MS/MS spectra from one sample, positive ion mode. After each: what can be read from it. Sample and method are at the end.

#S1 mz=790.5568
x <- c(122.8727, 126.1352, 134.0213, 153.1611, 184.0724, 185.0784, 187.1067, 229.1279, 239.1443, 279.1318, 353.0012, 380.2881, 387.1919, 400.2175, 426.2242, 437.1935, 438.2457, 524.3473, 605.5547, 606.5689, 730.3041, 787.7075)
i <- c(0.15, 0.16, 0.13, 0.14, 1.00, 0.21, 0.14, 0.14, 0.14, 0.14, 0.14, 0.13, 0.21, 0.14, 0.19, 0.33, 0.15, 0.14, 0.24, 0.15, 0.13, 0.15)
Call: Tentatively the lipid PC 34:2;O2 (C42H80NO10P, [M+H]+). Eluted at 5.5 min.
Peak formulas, by exact mass: 437.1935 = C19H34O9P+; 387.1919 = C19H32O6P+; 239.1443 = C17H19O+; 184.0724 = C5H15NO4P+

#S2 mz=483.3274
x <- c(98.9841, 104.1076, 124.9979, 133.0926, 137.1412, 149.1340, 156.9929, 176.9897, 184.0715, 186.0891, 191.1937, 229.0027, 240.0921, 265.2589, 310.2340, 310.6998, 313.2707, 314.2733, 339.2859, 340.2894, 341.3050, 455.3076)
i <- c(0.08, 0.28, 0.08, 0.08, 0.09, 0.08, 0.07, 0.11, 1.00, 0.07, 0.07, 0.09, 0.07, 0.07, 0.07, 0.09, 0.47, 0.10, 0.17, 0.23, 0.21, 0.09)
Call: Low-mass fragments fit 104.1076 C5H14NO+. Eluted at 6.0 min.

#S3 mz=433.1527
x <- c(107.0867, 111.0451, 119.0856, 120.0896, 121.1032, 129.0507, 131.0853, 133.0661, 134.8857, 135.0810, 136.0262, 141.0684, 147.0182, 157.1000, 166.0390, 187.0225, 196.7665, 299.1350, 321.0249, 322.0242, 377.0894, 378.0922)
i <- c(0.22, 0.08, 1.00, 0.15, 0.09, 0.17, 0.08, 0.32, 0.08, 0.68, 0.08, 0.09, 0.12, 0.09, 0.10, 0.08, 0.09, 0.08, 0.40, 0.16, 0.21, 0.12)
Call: Losses from the precursor: C4H8 to 377.0894. Low-mass fragments fit 135.0810 C9H11O+, 131.0853 C10H11+, 119.0856 C9H11+. Eluted at 5.8 min.

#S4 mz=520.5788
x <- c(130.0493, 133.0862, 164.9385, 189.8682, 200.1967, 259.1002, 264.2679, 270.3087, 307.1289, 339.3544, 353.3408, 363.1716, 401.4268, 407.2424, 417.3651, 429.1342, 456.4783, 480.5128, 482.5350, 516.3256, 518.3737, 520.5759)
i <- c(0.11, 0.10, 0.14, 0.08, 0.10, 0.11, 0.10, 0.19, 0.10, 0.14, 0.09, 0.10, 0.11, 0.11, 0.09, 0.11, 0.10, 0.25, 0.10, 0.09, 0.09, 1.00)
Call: Low-mass fragments fit 133.0862 C6H13O3+, 130.0493 C5H8NO3+. Eluted at 9.5 min.

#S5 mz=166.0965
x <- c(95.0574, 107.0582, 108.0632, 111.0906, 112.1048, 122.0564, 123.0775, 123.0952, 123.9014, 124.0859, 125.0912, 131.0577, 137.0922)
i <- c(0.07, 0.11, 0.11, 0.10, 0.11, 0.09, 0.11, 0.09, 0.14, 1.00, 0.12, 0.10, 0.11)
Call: C8H12N3O+; most likely C8H11N3O as [M+H]+. No structure assigned. This scan alone may not settle the call. Eluted at 9.1 min.
Possible structures for C8H11N3O [M+H]+ (probability): N-(4,6-dimethylpyrimidin-2-yl)acetamide, CC(=O)Nc1nc(C)cc(C)n1 15%; something else 85%
Peak formulas, by exact mass: 124.0859 = C6H10N3+; 111.0906 = C6H11N2+

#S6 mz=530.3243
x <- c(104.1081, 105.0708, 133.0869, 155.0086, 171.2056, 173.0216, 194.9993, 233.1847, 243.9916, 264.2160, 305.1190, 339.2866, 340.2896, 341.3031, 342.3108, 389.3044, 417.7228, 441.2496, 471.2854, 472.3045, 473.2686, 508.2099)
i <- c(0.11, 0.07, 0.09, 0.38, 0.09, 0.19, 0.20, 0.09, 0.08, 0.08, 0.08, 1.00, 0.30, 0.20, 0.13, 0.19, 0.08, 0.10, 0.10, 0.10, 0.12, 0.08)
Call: Tentative composition C27H49NO7P+. This scan alone may not settle the call. Eluted at 6.4 min.

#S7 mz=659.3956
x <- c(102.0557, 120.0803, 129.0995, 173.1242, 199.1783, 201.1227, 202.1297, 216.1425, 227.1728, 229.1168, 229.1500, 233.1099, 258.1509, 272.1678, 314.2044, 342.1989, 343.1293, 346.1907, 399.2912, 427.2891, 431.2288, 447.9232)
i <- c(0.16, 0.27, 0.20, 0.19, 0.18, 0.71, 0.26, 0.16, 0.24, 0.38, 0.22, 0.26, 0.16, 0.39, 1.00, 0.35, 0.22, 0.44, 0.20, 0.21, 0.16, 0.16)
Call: Low-mass fragments fit 120.0803 C8H10N+, 102.0557 C4H8NO2+. Eluted at 3.9 min.

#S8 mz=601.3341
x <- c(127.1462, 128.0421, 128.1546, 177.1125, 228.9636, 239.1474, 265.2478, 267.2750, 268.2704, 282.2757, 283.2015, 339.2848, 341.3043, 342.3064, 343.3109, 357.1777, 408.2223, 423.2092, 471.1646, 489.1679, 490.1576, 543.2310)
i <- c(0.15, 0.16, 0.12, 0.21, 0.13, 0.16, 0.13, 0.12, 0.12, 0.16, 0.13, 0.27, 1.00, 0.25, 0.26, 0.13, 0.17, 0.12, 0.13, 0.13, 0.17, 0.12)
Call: Tentatively the lipid LPI 18:0 (C27H53O12P, [M+H]+). Eluted at 5.8 min.

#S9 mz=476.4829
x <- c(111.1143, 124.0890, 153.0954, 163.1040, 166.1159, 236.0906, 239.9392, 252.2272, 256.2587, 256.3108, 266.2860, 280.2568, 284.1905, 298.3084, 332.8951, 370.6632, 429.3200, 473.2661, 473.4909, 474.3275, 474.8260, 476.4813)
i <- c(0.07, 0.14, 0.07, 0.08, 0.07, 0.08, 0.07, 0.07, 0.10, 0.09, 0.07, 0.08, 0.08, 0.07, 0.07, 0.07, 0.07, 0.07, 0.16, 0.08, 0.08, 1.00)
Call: Tentative composition C30H63NNaO+. This ion alone may not settle the call. Eluted at 11.4 min.

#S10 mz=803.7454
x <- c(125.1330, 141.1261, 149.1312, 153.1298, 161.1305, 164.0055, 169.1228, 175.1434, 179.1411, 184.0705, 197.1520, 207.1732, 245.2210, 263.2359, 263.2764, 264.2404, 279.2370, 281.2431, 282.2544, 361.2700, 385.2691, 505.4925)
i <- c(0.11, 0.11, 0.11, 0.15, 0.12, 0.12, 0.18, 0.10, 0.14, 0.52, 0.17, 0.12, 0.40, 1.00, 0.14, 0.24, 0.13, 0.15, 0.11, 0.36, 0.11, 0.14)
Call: Low-mass fragments fit 169.1228 C10H17O2+, 125.1330 C9H17+. Eluted at 10.5 min.

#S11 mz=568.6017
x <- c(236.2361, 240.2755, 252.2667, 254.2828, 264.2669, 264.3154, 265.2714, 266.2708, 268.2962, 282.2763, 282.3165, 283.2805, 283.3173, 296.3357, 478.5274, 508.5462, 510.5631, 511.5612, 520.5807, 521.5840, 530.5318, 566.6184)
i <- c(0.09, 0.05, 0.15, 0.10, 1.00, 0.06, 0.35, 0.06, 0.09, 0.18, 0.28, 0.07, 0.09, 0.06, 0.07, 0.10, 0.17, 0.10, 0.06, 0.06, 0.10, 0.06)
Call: Tentative composition C37H78NO2+. Eluted at 11.9 min.
Peak formulas, by exact mass: 520.5807 = C36H74N+; 510.5631 = C34H72NO+; 508.5462 = C34H70NO+; 282.3165 = C19H40N+; 264.2669 = C18H34N+; 254.2828 = C17H36N+; 252.2667 = C17H34N+; 236.2361 = C16H30N+

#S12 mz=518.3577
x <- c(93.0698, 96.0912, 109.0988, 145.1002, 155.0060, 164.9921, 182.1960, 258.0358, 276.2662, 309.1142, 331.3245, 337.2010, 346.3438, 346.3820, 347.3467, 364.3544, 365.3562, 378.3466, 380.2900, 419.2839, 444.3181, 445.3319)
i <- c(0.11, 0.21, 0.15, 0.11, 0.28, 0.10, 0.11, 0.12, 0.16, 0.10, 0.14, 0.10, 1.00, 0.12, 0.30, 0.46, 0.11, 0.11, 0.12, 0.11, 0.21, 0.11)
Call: Low-mass fragments fit 93.0698 C7H9+. Eluted at 7.3 min.

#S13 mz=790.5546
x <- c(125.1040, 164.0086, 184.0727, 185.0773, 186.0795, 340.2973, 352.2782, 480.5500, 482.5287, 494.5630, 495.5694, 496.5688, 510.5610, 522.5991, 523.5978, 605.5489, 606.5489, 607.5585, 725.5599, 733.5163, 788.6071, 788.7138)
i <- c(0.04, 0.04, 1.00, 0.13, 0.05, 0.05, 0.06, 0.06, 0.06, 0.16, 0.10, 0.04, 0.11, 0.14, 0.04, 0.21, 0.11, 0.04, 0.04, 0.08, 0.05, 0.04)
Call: Tentatively the lipid PS 36:1 (C42H80NO10P, [M+H]+). Eluted at 13.0 min.
Peak formulas, by exact mass: 605.5489 = C39H73O4+; 522.5991 = C36H76N+; 510.5610 = C34H72NO+; 494.5630 = C34H72N+; 482.5287 = C32H68NO+; 480.5500 = C33H70N+; 184.0727 = C5H15NO4P+

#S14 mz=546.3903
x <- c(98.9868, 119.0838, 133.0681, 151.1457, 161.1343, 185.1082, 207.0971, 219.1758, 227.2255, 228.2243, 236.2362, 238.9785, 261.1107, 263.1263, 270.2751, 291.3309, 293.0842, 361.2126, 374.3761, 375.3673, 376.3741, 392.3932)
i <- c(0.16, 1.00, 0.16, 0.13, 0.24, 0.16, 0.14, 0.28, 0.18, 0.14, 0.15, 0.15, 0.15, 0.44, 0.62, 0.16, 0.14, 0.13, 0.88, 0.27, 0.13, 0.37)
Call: Unknown. Eluted at 7.8 min.

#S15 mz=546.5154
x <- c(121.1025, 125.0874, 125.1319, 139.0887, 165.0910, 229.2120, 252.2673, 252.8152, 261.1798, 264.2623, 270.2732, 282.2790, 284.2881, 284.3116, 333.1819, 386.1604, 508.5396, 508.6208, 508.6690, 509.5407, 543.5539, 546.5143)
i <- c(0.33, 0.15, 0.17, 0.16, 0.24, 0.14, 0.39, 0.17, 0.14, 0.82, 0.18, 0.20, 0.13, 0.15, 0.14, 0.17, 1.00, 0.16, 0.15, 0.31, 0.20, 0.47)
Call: Low-mass fragments fit 125.1319 C9H17+. Eluted at 12.1 min.

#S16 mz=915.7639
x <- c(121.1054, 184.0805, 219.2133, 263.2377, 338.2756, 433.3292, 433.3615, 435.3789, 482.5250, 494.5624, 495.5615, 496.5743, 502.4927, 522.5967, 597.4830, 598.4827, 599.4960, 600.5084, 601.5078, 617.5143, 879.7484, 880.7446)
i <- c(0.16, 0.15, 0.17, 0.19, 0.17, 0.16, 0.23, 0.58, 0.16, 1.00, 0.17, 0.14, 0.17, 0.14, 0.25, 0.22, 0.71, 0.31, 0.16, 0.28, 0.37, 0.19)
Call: Tentative composition C57H103O8+. Some main peaks are unassigned, so the spectrum may be mixed. Eluted at 9.6 min.

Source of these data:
Organism listed for the study: Pseudomonas aeruginosa group
Mass spectrometer: maXis
Sample metadata: material: sputum (uncultured); health: cystic fibrosis
Title: WinCF pH Experiments
MassIVE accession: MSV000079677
